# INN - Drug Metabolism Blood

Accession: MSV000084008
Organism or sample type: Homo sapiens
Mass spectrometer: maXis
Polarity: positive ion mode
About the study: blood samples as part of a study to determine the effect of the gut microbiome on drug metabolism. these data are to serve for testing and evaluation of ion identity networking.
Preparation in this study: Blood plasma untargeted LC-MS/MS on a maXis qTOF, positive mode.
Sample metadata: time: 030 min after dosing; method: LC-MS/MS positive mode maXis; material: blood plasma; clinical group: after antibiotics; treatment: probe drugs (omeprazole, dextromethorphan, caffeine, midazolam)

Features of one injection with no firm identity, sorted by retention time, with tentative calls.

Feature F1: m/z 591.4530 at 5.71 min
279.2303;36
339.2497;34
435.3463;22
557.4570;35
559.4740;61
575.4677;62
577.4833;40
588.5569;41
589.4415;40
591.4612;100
No formula scored well. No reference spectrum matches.

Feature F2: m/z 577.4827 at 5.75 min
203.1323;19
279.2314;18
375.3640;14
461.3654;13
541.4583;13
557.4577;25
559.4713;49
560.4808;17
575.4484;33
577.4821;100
Ion formula probably C36H65O5+.
Peak assignments: 577.4821 C36H65O5+ (precursor); 559.4713 C36H63O4+ (H2O lost); 541.4583 C36H61O3+ (2 H2O lost); 461.3654 C29H49O4+ (C7H16O lost); 375.3640 C26H47O+; 279.2314 C18H31O2+

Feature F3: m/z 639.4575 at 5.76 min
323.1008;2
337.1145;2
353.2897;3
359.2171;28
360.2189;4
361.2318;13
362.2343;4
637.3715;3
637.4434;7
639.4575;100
Tentative formulas, best first: C35H63N2O8+ (score 0.17, explains 75%). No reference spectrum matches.

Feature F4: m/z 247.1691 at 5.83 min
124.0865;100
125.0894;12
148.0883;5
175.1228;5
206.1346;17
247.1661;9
Ion formula probably C12H19N6+. A better scan would help confirm this.
Peak assignments: 247.1661 C12H19N6+ (precursor); 148.0883 C8H10N3+ (C4H9N3 lost); 124.0865 C6H10N3+ (C6H9N3 lost)

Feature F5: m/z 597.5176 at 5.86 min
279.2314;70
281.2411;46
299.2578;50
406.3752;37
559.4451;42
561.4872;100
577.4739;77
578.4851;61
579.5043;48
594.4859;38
Neutral losses: H2O to 579.5043. No formula scored well. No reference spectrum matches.

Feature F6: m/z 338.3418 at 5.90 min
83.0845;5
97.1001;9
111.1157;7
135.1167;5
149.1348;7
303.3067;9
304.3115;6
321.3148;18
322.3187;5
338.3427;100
Likely formula C22H43NO ([M+H]+, ion C22H44NO+). Class: Fatty Acyls. A better scan would help confirm this.
Peak assignments: 338.3427 C22H44NO+ (precursor); 321.3148 C22H41O+ (NH3 lost); 303.3067 C22H39+ (H2O + NH3 lost); 135.1167 C10H15+; 111.1157 C8H15+; 97.1001 C7H13+; 83.0845 C6H11+

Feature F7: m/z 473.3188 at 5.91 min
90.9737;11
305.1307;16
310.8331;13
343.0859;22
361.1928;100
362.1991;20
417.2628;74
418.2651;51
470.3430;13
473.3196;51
Likely formula C29H45O3P ([M+H]+, ion C29H46O3P+). Class: Benzene and substituted derivatives. A better scan would help confirm this.
Possible structures for C29H45O3P [M+H]+ (probability): 0.22 CC(C)(C)c1ccc(OP(C)(=O)Oc2ccc(C(C)(C)C)cc2C(C)(C)C)c(C(C)(C)C)c1; 0.12 bis(2,4-ditert-butylphenyl) methyl phosphite, COP(Oc1ccc(C(C)(C)C)cc1C(C)(C)C)Oc1ccc(C(C)(C)C)cc1C(C)(C)C; 0.10 Cc1cc(C(C)(C)C)c(OP(O)Oc2ccc(C(C)(C)C)cc2C(C)(C)C)c(C(C)(C)C)c1; 0.56 none of these
Peak assignments: 473.3196 C29H46O3P+ (precursor); 361.1928 C21H30O3P+ (C8H16 lost); 305.1307 C17H22O3P+ (C12H24 lost)

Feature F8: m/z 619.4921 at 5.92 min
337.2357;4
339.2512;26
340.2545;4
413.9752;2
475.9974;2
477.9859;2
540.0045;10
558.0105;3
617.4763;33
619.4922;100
Ion formula probably C36H68NaO6+. Another ion of the same compound would help confirm this.

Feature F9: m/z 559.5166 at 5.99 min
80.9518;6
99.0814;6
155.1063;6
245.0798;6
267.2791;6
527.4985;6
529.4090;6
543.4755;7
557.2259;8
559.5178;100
Ion formula C34H68N2NaO2+; adduct and structure open. Another ion of the same compound would help confirm this.

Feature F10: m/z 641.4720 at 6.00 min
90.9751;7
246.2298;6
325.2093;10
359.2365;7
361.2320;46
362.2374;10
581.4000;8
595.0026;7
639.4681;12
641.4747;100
Ion formula probably C40H65O6+. A better scan would help confirm this.

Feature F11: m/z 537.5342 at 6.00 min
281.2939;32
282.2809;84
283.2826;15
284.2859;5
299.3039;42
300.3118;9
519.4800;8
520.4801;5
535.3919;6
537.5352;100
Tentatively N-[2-(hexadecanoylamino)ethyl]hexadecanamide, CCCCCCCCCCCCCCCC(=O)NCCNC(=O)CCCCCCCCCCCCCCC or a related isomer (C34H68N2O2, [M+H]+). Class: Fatty Acyls. A better scan would help confirm this.
Possible structures for C34H68N2O2 [M+H]+ (probability): 0.63 N-[2-(hexadecanoylamino)ethyl]hexadecanamide, CCCCCCCCCCCCCCCC(=O)NCCNC(=O)CCCCCCCCCCCCCCC; 0.37 none of these
Peak assignments: 537.5352 C34H69N2O2+ (precursor); 299.3039 C18H39N2O+; 282.2809 C18H36NO+; 281.2939 C18H37N2+

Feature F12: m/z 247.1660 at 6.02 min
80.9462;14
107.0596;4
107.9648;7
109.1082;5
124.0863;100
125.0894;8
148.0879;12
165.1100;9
Ion formula probably C12H19N6+. A better scan would help confirm this.
Peak assignments: 148.0879 C8H10N3+ (C4H9N3 lost); 124.0863 C6H10N3+ (C6H9N3 lost); 107.0596 C6H7N2+ (C6H12N4 lost)

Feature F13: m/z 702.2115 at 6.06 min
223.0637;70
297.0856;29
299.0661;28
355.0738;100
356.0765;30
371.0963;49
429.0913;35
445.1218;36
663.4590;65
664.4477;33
Reads as siloxane background ion. A better scan would help confirm this.

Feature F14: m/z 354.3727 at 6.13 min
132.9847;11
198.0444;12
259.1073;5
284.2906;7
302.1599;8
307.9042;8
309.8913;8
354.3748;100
Ion formula probably C23H48NO+. A better scan would help confirm this.

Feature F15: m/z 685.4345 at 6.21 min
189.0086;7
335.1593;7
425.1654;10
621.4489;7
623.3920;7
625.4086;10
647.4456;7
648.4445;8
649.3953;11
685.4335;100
Ion formula C42H63NaO4P+; adduct and structure open. Another ion of the same compound would help confirm this.

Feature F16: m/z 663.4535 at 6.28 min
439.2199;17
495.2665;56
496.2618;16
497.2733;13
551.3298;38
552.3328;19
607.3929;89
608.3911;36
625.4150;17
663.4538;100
Likely formula C42H63O4P ([M+H]+, ion C42H64O4P+).
Possible structures for C42H63O4P [M+H]+ (probability): 0.15 Tris(2,4-di-tert-butylphenyl)phosphate, CC(C)(C)c1ccc(OP(=O)(Oc2ccc(C(C)(C)C)cc2C(C)(C)C)Oc2ccc(C(C)(C)C)cc2C(C)(C)C)c(C(C)(C)C)c1; 0.85 none of these
Peak assignments: 663.4538 C42H64O4P+ (precursor); 607.3929 C38H56O4P+ (C4H8 lost); 551.3298 C34H48O4P+ (C8H16 lost); 495.2665 C30H40O4P+ (C12H24 lost)

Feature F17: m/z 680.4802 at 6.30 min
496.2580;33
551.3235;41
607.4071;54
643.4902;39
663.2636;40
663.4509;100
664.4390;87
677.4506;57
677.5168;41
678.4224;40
Ion formula probably C42H67NO4P+. A better scan would help confirm this. Some main peaks are unassigned, so the spectrum may be mixed.

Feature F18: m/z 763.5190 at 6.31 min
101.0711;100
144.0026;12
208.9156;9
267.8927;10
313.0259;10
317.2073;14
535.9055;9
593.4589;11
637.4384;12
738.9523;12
Ion formula probably C42H77NaO8P+. Another ion of the same compound would help confirm this.

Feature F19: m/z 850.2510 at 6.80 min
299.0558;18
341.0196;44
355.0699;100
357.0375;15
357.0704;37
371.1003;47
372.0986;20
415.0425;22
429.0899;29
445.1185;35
Reads as siloxane background ion. A better scan would help confirm this.

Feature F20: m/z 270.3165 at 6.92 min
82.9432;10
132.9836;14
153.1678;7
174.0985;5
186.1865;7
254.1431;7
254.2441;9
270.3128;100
Ion formula C18H40N+; adduct and structure open. A better scan would help confirm this.

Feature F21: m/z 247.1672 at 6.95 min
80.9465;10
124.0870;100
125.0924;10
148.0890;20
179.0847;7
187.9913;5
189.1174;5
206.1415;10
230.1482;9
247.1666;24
Ion formula probably C12H19N6+. A better scan would help confirm this.
Peak assignments: 247.1666 C12H19N6+ (precursor); 206.1415 C10H16N5+ (C2H3N lost); 124.0870 C6H10N3+ (C6H9N3 lost)

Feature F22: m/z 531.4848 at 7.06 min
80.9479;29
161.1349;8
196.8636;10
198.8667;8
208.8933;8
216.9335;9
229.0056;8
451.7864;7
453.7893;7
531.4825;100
Ion formula C32H64N2NaO2+; adduct and structure open. Another ion of the same compound would help confirm this.

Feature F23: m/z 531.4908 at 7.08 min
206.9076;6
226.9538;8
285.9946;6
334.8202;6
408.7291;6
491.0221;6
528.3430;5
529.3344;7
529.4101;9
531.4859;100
Ion formula C32H64N2NaO2+; adduct and structure open. Another ion of the same compound would help confirm this.

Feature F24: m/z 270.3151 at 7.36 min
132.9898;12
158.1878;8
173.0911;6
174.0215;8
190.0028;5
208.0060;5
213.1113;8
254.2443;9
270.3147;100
Ion formula probably C18H40N+. A better scan would help confirm this.

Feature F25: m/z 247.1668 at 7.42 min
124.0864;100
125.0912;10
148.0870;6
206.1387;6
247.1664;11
Ion formula probably C12H19N6+. A better scan would help confirm this.
Peak assignments: 247.1664 C12H19N6+ (precursor); 206.1387 C10H16N5+ (C2H3N lost); 148.0870 C8H10N3+ (C4H9N3 lost); 124.0864 C6H10N3+ (C6H9N3 lost)

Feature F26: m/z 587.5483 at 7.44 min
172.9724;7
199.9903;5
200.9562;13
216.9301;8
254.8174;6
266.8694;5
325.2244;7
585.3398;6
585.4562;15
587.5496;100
Ion formula probably C36H72N2NaO2+. Another ion of the same compound would help confirm this.

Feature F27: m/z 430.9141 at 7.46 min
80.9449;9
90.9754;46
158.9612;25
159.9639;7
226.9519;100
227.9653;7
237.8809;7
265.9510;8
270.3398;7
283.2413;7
Reads as inorganic or metal-containing ion.

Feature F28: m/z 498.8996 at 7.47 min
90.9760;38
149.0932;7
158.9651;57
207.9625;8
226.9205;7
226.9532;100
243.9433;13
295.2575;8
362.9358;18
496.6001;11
Probably not a sample metabolite as such: salt cluster ion, C7H3O10F6Na6+.

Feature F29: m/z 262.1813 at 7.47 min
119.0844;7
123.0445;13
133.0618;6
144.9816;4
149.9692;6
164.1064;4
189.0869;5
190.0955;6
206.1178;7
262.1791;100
Ion formula probably C16H24NO2+.
Possible structures for C16H23NO2 [M+H]+ (probability): 0.11 4-butyl-1,2,3,4a,5,10b-hexahydrochromeno[3,4-b]pyridin-7-ol, CCCCN1CCCC2c3cccc(O)c3OCC21; 0.89 none of these
Peak assignments: 262.1791 C16H24NO2+ (precursor); 206.1178 C12H16NO2+ (C4H8 lost); 164.1064 C10H14NO+ (C6H10O lost); 123.0445 C7H7O2+ (C9H17N lost); 119.0844 C9H11+ (C7H13NO2 lost)

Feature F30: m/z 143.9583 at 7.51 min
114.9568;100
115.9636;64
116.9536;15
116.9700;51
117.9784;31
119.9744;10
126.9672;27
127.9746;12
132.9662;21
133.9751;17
Reads as inorganic or metal-containing ion.

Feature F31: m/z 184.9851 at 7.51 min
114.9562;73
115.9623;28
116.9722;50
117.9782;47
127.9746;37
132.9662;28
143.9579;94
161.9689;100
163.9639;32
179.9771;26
Reads as inorganic or metal-containing ion.

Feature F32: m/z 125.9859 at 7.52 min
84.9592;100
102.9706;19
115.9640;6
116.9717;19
Reads as inorganic or metal-containing ion.

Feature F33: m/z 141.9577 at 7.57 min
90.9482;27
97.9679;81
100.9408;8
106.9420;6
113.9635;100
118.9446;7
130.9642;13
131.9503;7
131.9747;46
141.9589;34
Reads as inorganic or metal-containing ion.
